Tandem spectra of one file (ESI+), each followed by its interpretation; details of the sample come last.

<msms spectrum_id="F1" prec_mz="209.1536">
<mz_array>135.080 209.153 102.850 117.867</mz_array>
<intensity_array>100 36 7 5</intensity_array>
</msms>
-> Likely formula C13H20O2 ([M+H]+, ion C13H21O2+). Estimated probability 0.76. The spectrum may be mixed. Observed at 75 s. Energy setting: 23.
Peak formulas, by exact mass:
- 135.080 = C9H11O+ loss of C4H10O
- 209.153 = C13H21O2+ precursor

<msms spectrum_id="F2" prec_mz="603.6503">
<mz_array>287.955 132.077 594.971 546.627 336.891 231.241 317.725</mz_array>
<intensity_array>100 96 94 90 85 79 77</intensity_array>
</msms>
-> Likely inorganic or metal-containing ion. Estimated probability 0.65. Observed at 85 s. Energy setting: 23.

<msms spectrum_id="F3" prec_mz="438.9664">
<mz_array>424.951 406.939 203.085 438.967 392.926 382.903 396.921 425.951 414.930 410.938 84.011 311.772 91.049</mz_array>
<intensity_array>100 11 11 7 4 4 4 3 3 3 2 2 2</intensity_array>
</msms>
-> Likely inorganic or metal-containing ion. Estimated probability 0.80. The spectrum may be mixed. Observed at 105 s. Energy setting: 23.

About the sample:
Sample origin: Homo sapiens
Instrument: Thermo Orbitrap Exploris 240
Study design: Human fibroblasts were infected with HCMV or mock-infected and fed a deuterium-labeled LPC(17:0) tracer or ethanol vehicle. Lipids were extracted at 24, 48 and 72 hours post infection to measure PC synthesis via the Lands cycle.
Treatment: mock infection
Time: 72 hours post infection
Strain: HFF-hTERT fibroblasts
Material: cultured fibroblast cells
Sample: infection status: Uninfected
Data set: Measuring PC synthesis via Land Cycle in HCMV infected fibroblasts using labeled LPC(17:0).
